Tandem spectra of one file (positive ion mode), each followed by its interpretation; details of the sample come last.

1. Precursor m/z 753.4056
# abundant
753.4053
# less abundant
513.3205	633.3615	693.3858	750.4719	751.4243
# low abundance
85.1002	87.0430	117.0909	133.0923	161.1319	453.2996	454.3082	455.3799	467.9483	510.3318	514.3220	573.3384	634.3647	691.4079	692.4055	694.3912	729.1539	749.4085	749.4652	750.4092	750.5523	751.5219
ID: Precursor loses C2H4O2 to 693.3858, C6H12O6 to 573.3384. Fragments with one fitting formula: 161.1319 C12H17+, 117.0909 C6H13O2+, 87.0430 C4H7O2+, 85.1002 C6H13+. Retention 6.7 min.

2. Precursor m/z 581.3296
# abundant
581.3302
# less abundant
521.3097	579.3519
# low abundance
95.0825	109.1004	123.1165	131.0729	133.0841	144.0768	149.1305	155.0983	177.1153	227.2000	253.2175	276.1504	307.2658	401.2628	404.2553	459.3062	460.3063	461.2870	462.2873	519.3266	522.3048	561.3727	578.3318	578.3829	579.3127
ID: Ion formula probably C31H49O10+. A better scan would help confirm this. Retention 6.7 min.

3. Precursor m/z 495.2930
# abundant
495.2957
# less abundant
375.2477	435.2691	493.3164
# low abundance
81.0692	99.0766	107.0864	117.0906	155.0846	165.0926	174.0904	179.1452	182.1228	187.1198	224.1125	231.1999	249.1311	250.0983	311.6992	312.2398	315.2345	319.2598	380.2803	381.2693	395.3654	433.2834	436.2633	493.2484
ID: Precursor loses C2H4O2 to 435.2691, C6H8O6 to 319.2598. Fragments with one fitting formula: 155.0846 C12H11+, 81.0692 C6H9+. Retention 6.7 min.

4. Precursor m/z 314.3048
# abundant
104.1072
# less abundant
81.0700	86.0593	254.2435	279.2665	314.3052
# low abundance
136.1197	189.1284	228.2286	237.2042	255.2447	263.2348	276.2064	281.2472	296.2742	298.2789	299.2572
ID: Ion formula probably C19H40NO2+. (p = 0.90). Retention 6.7 min.
Fragment ions: 314.3052 C19H40NO2+ (precursor); 279.2665 C19H35O+; 104.1072 C5H14NO+; 86.0593 C4H8NO+; 81.0700 C6H9+
Ranked candidates for C19H39NO2 [M+H]+: N-[(2R)-1-hydroxy-3-methylbutan-2-yl]tetradecanamide, CCCCCCCCCCCCCC(=O)NC(CO)C(C)C (0.13); 3-(dimethylamino)propyl tetradecanoate, CCCCCCCCCCCCCC(=O)OCCCN(C)C (0.07); CC(C)(CNC(C)(C)C)COC(C)(C)CCC(=O)C(C)(C)C (0.03); none of these (0.77)

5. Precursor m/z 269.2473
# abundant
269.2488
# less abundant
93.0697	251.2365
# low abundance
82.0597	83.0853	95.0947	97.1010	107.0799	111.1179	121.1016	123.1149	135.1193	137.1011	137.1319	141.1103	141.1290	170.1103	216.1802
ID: Precursor loses H2O to 251.2365. Formula candidates: C17H33O2+ (40% of fragment height). If C17H33O2+: fragments: 251.2365 C17H31O+, 137.1319 C10H17+, 121.1016 C9H13+, 97.1010 C7H13+, 93.0697 C7H9+, 83.0853 C6H11+. Retention 6.7 min.

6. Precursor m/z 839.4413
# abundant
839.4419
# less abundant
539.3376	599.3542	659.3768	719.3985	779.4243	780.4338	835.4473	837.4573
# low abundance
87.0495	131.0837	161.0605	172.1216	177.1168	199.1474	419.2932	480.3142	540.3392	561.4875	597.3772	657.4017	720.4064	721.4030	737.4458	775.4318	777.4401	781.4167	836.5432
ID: Ion formula probably C41H68NaO16+. A better scan would help confirm this. Retention 6.7 min.

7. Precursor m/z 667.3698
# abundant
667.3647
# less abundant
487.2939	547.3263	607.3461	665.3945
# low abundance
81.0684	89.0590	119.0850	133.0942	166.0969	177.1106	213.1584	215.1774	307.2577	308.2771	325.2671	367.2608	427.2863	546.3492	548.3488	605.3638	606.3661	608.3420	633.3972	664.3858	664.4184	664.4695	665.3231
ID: Precursor loses C2H4O2 to 607.3461. Fragments with one fitting formula: 119.0850 C9H11+, 89.0590 C4H9O2+. Commonly read as 89.0590 (polyethylene glycol unit), though other structures fit. Retention 6.7 min.

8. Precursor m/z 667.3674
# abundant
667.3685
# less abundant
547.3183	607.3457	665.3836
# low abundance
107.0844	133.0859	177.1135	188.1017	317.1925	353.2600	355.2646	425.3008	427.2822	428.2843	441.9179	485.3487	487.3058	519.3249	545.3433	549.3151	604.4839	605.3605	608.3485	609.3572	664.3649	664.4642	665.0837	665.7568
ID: Precursor loses C2H4O2 to 607.3457, C6H12O6 to 487.3058. Fragments with one fitting formula: 133.0859 C6H13O3+, 107.0844 C8H11+. Retention 6.7 min.

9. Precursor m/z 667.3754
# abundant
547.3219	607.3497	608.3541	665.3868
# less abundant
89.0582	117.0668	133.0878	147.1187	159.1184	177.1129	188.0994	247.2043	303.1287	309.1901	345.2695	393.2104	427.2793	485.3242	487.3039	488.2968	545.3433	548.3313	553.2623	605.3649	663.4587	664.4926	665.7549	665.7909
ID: Precursor loses C2H4O2 to 607.3497. Retention 6.7 min.

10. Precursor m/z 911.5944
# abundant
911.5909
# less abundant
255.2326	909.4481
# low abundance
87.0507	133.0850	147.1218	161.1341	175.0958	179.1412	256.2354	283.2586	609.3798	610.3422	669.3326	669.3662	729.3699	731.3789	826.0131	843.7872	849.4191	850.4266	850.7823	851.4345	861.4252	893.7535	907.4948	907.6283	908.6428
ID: Ion formula probably C62H80NaO4+. Another ion of the same compound would help confirm this. Retention 6.8 min.

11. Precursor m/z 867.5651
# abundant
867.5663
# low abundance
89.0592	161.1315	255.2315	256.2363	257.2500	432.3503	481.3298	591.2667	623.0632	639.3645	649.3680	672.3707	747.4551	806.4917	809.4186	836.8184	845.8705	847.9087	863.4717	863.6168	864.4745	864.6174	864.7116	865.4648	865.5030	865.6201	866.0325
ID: Ion formula probably C42H84NaO16+. Another ion of the same compound would help confirm this. Retention 6.8 min.

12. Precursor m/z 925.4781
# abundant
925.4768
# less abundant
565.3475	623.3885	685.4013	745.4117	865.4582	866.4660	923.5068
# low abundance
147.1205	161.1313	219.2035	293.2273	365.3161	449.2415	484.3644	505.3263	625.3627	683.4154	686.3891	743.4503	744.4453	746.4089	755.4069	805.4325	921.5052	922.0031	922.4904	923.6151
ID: Ion formula probably C45H74NaO18+. A better scan would help confirm this. (p = 0.76). Retention 6.8 min.
Fragment ions: 925.4768 C45H74NaO18+ (precursor); 866.4660 C45H70O16+•; 865.4582 C45H69O16+; 755.4069 C35H63O17+; 746.4089 C37H62O15+•; 745.4117 C39H62NaO12+; 685.4013 C32H61O15+; 623.3885 C36H56NaO7+; 565.3475 C33H50NaO6+; 484.3644 C33H49NaO+•; 161.1313 C12H17+

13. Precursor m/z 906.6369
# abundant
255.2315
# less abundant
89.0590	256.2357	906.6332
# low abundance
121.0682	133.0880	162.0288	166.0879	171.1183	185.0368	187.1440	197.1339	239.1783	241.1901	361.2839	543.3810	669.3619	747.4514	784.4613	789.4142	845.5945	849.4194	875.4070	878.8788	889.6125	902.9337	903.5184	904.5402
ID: Likely CCCCCCCCCCCCCC(=O)OCCOCCOCCOCCOCCOCCOCCOCCOCCOCCOCCOCCOCCOCCOCCO or a close isomer (C44H88O17, [M+NH4]+). Likely class: Fatty Acyls. A better scan would help confirm this. (p = 0.72). Retention 6.8 min.
Fragment ions: 906.6332 C44H92NO17+ (precursor); 255.2315 C16H31O2+; 239.1783 C18H23+; 89.0590 C4H9O2+
Ranked candidates for C44H88O17 [M+NH4]+: CCCCCCCCCCCCCC(=O)OCCOCCOCCOCCOCCOCCOCCOCCOCCOCCOCCOCCOCCOCCOCCO (0.72); none of these (0.28)

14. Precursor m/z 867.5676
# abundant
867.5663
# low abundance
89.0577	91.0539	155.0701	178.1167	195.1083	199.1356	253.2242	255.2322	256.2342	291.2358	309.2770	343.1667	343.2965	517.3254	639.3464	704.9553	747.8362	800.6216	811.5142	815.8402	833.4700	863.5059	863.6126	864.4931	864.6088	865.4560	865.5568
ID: Ion formula probably C42H84NaO16+. Another ion of the same compound would help confirm this. Retention 6.8 min.

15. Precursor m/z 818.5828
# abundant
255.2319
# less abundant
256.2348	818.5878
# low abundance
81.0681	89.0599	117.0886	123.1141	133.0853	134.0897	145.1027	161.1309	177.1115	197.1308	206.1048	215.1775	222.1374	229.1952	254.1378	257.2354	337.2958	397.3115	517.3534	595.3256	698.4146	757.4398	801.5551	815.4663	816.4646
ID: [M+NH4]+ of C40H80O15; a weak lead is CCCCCCCCCCCCCC(=O)OCCOCCOCCOCCOCCOCCOCCOCCOCCOCCOCCOCCOCCO or something close to it. A better scan would help confirm this. (p = 0.64). Retention 6.8 min.
Fragment ions: 818.5878 C40H84NO15+ (precursor); 255.2319 C16H31O2+; 254.1378 C13H20NO4+; 177.1115 C8H17O4+; 161.1309 C12H17+; 133.0853 C6H13O3+; 89.0599 C4H9O2+
Ranked candidates for C40H80O15 [M+NH4]+: CCCCCCCCCCCCCC(=O)OCCOCCOCCOCCOCCOCCOCCOCCOCCOCCOCCOCCOCCO (0.64); none of these (0.36)

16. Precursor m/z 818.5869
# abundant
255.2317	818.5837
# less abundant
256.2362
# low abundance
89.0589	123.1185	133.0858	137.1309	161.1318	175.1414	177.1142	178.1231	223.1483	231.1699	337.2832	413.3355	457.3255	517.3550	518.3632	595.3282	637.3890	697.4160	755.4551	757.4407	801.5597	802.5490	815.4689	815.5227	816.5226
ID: [M+NH4]+ of C40H80O15; a weak lead is CCCCCCCCCCCCCC(=O)OCCOCCOCCOCCOCCOCCOCCOCCOCCOCCOCCOCCOCCO or something close to it. A better scan would help confirm this. (p = 0.61). Retention 6.8 min.
Fragment ions: 818.5837 C40H84NO15+ (precursor); 255.2317 C16H31O2+; 133.0858 C6H13O3+; 89.0589 C4H9O2+
Ranked candidates for C40H80O15 [M+NH4]+: CCCCCCCCCCCCCC(=O)OCCOCCOCCOCCOCCOCCOCCOCCOCCOCCOCCOCCOCCO (0.61); none of these (0.39)

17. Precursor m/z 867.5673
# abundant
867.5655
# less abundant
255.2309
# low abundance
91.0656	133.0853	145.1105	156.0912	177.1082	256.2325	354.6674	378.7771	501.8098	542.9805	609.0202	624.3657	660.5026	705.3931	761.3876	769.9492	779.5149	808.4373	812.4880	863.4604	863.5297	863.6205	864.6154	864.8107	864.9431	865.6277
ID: Ion formula probably C42H84NaO16+. Another ion of the same compound would help confirm this. Retention 6.8 min.

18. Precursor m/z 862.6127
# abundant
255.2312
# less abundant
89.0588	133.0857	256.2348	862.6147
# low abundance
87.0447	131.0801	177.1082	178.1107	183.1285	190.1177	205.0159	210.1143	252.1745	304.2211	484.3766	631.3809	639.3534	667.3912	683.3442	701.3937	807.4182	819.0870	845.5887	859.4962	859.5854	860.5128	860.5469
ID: Fragments with one fitting formula: 133.0857 C6H13O3+, 89.0588 C4H9O2+. Commonly read as 133.0857 (polyethylene glycol unit), though other structures fit. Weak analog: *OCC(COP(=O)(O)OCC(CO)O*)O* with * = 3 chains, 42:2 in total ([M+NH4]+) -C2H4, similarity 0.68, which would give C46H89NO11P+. Retention 6.8 min.

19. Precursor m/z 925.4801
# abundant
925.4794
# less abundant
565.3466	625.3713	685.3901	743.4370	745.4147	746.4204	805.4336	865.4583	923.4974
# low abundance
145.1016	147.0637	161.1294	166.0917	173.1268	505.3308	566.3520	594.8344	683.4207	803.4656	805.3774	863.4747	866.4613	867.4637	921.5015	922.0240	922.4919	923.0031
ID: Ion formula probably C45H74NaO18+. A better scan would help confirm this. (p = 0.75). Retention 6.8 min.
Fragment ions: 925.4794 C45H74NaO18+ (precursor); 865.4583 C45H69O16+; 863.4747 C44H72NaO15+; 746.4204 C39H63NaO12+•; 685.3901 C37H58NaO10+; 565.3466 C33H50NaO6+; 147.0637 C6H11O4+

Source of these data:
Organism: Homo sapiens
Instrument: maXis
Study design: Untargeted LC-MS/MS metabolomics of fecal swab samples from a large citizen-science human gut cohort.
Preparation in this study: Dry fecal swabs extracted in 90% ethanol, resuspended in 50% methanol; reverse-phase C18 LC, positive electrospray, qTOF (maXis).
Clinical group: healthy
Extract: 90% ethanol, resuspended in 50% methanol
Material: feces
Study: AmericanGut3K dataset
Keywords: Fecal
